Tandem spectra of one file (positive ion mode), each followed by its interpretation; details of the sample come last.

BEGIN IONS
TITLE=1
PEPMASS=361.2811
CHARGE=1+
55.054 8 C4H7+
67.054 36 C5H7+
69.069 11 C5H9+
70.064 7 C4H8N+
72.080 49 C4H10N+
79.053 10 C6H7+
81.069 33 C6H9+
91.053 9 C7H7+
93.069 7 C7H9+
95.084 10 C7H11+
105.069 9 C8H9+
107.048 4 C7H7O+
107.084 5 C8H11+
109.100 8 C8H13+
117.069 5 C9H9+
119.084 7 C9H11+
123.043 4 C7H7O2+
123.115 5 C9H15+
129.068 8 C10H9+
131.084 7 C10H11+
133.063 5 C9H9O+
135.079 7 C9H11O+
143.084 5 C11H11+
147.079 14 C10H11O+
151.074 8 C9H11O2+
157.100 4 C12H13+
163.074 7 C10H11O2+ loss of C12H26N2
171.115 5 C13H15+ loss of C9H22N2O2
175.073 6 C11H11O2+ loss of C11H26N2
175.110 5 C12H15O+ loss of C10H22N2O
227.176 4 C12H23N2O2+ loss of C10H14
245.187 8 C17H25O+ loss of C5H12N2O
273.182 7 C18H25O2+ loss of C4H12N2
290.209 9 C18H28NO2+ loss of C4H9N
344.254 33
361.280 100
END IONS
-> Ion formula probably C22H37N2O2+. Observed at 5.6 min.

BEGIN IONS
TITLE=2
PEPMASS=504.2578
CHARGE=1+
55.054 4 C4H7+
67.054 5 C5H7+
79.053 4 C6H7+
81.069 10 C6H9+
91.053 6 C7H7+
93.069 8 C7H9+
95.085 12 C7H11+
105.069 11 C8H9+
107.084 9 C8H11+
109.100 4 C8H13+
119.084 10 C9H11+
121.100 4 C9H13+
123.079 4 C8H11O+
131.084 8 C10H11+
133.100 8 C10H13+
143.084 5 C11H11+
145.100 12 C11H13+
157.099 8 C12H13+
159.115 7 C12H15+
169.099 5 C13H13+
171.115 6 C13H15+
173.131 5 C13H17+
183.115 5 C14H15+
199.146 5 C15H19+
211.146 6 C16H19+
229.157 5 C16H21O+
335.233 13
353.243 42
371.254 100
389.264 9
406.290 8
424.301 42 C24H42NO5+ loss of SO3
END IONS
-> The ion is C24H42NO8S+. Observed at 5.6 min.

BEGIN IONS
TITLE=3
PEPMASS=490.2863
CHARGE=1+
69.069 8 C5H9+
70.064 9 C4H8N+
86.095 100 C5H12N+
116.069 22 C5H10NO2+
229.152 6 C11H21N2O3+
234.146 19
262.141 14
END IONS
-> Likely formula C26H39N3O6 ([M+H]+, ion C26H40N3O6+). Class: Carboxylic acids and derivatives. Observed at 5.6 min.

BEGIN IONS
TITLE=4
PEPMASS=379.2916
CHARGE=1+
55.054 10 C4H7+
67.054 31 C5H7+
69.069 10 C5H9+
70.064 7 C4H8N+
72.080 66 C4H10N+
79.053 9 C6H7+
81.069 30 C6H9+
86.095 5 C5H12N+
91.053 9 C7H7+
93.069 9 C7H9+
95.085 15 C7H11+
97.064 5 C6H9O+
105.069 9 C8H9+
107.084 5 C8H11+
109.100 9 C8H13+
117.068 5 C9H9+
119.084 9 C9H11+
129.069 7 C10H9+
131.084 5 C10H11+
135.079 5 C9H11O+
143.084 6 C11H11+
147.079 16 C10H11O+
151.074 7 C9H11O2+
157.099 6 C12H13+
161.094 5 C11H13O+
163.074 9 C10H11O2+
171.115 5 C13H15+
175.074 9 C11H11O2+
175.110 6 C12H15O+
245.188 6
273.181 7
290.208 6 C18H28NO2+ loss of C4H11NO
344.255 24 C22H34NO2+ loss of H2O + NH3
361.281 100 C22H37N2O2+ loss of H2O
362.264 5
379.291 77
END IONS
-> Ion formula probably C22H39N2O3+. A better scan would help confirm this. Observed at 5.6 min.

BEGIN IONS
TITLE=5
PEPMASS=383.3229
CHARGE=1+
55.054 9 C4H7+
57.069 5 C4H9+
67.054 14 C5H7+
69.069 9 C5H9+
70.064 16 C4H8N+
72.080 94 C4H10N+
73.064 4 C4H9O+
79.053 10 C6H7+
81.069 16 C6H9+
86.095 4 C5H12N+
91.053 9 C7H7+
93.069 13 C7H9+
95.085 16 C7H11+
98.059 5 C5H8NO+
105.069 7 C8H9+
107.084 7 C8H11+
119.084 6 C9H11+
121.100 6 C9H13+
133.100 4 C10H13+
348.286 28 C22H38NO2+ loss of H2O + NH3
365.312 100 C22H41N2O2+ loss of H2O
383.323 25 precursor
END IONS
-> Likely formula C22H42N2O3 ([M+H]+, ion C22H43N2O3+). A better scan would help confirm this. Observed at 5.6 min.

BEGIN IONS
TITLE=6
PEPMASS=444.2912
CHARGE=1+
55.054 9 C4H7+
56.049 4 C3H6N+
67.054 24 C5H7+
69.069 10 C5H9+
70.065 8 C4H8N+
72.080 4 C4H10N+
79.053 10 C6H7+
81.069 22 C6H9+
83.085 7 C6H11+
84.044 98 C4H6NO+
86.095 6 C5H12N+
91.053 9 C7H7+
93.069 12 C7H9+
95.048 4 C6H7O+
95.085 18 C7H11+
102.054 31 C4H8NO2+
105.069 7 C8H9+
107.084 7 C8H11+
109.100 12 C8H13+
114.065 4
119.084 6 C9H11+
130.049 100 C5H8NO3+
131.084 4 C10H11+
135.116 5 C10H15+
148.059 64 C5H10NO4+
152.070 5 C8H10NO2+
279.229 22 C18H31O2+ loss of C5H11NO5
END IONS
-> Ion formula probably C23H42NO7+. A better scan would help confirm this. Observed at 5.6 min.
Ranked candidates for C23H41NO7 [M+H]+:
- 0.13 2-(17-carboxyheptadecanoylamino)pentanedioic acid, O=C(O)CCCCCCCCCCCCCCCCC(=O)NC(CCC(=O)O)C(=O)O
- 0.04 O=C(O)CCC(NC(=O)CCCCCCCC1OC1CCCCCCCCO)C(=O)O (in silico)
- 0.03 CCCCCCC(O)CC1OC1CCCCCCCC(=O)NC(CCC(=O)O)C(=O)O (in silico)
- 0.80 other

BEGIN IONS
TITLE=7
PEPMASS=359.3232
55.054 17 C4H7+
57.069 7 C4H9+
67.054 15 C5H7+
69.069 15 C5H9+
72.080 100 C4H10N+
73.064 4 C4H9O+
79.053 11 C6H7+
81.069 29 C6H9+
83.048 5 C5H7O+
83.085 10 C6H11+
84.080 8 C5H10N+
85.064 5 C5H9O+
91.053 12 C7H7+
93.069 11 C7H9+
95.048 6 C6H7O+
95.085 31 C7H11+
97.064 4 C6H9O+
97.100 5 C7H13+
98.059 6 C5H8NO+
105.069 12 C8H9+
107.085 10 C8H11+
109.064 11 C7H9O+
109.100 11 C8H13+
117.069 5 C9H9+
119.084 9 C9H11+
121.100 5 C9H13+
123.116 5 C9H15+
129.069 7 C10H9+
131.084 8 C10H11+
145.100 5 C11H13+
306.276 6 C20H36NO+ loss of 2 H2O + NH3
324.286 62 C20H38NO2+ loss of H2O + NH3
341.244 6
341.312 69 C20H41N2O2+ loss of H2O
342.295 5
359.323 95 precursor
END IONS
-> Likely formula C20H42N2O3 ([M+H]+, ion C20H43N2O3+). A better scan would help confirm this. Observed at 5.7 min.
Ranked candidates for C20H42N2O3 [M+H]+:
- 0.07 NCCCCNC(=O)CCCCCCCCC(O)CCCCCCO (in silico)
- 0.06 NCCCCNC(=O)CCCCCCCC(O)CCCCCCCO (in silico)
- 0.87 other

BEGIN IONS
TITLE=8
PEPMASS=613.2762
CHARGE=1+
55.054 5 C4H7+
81.069 11 C6H9+
91.053 6 C7H7+
93.069 11 C7H9+
95.085 9 C7H11+
105.069 12 C8H9+
107.084 11 C8H11+
108.010 5 C2H6NO2S+
119.084 12 C9H11+
121.100 6 C9H13+
126.021 70 C2H8NO3S+
131.084 7 C10H11+
133.100 10 C10H13+
135.115 5 C10H15+
143.084 6 C11H11+
145.100 10 C11H13+
147.115 7 C11H15+
157.100 13 C12H13+
159.115 13 C12H15+
169.098 5 C8H13N2O2+
171.115 9 C13H15+
183.115 7 C14H15+
185.131 10
199.146 14
208.062 14
209.130 22
211.146 9
213.161 11
227.140 15
227.176 10 C12H23N2O2+
319.238 20
337.249 37
462.262 100
480.273 58
498.283 45
516.294 19
END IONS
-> Tentatively 3-Sulfocholyltaurine, CC(CCC(=O)NCCS(=O)(=O)O)C1CCC2C3C(O)CC4CC(OS(=O)(=O)O)CCC4(C)C3CC(O)C12C or a related isomer (C26H45NO10S2, [M+NH4]+). Class: Steroids and steroid derivatives. Observed at 5.7 min.
Ranked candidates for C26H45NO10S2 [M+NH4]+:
- 0.26 3-Sulfocholyltaurine, CC(CCC(=O)NCCS(=O)(=O)O)C1CCC2C3C(O)CC4CC(OS(=O)(=O)O)CCC4(C)C3CC(O)C12C
- 0.16 CC(CCC(=O)NCCS(=O)(=O)O)C1CCC2C3C(OS(=O)(=O)O)CC4CC(O)CCC4(C)C3CC(O)C12C
- 0.58 other

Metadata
Organism or sample type: Mus musculus
Mass spectrometer: Q Exactive
Study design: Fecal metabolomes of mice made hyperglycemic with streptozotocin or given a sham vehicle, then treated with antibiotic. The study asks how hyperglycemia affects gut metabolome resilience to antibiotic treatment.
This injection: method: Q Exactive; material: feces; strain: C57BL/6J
Project: Hyperglycemic Gut Antibiotic Resilience
Tags: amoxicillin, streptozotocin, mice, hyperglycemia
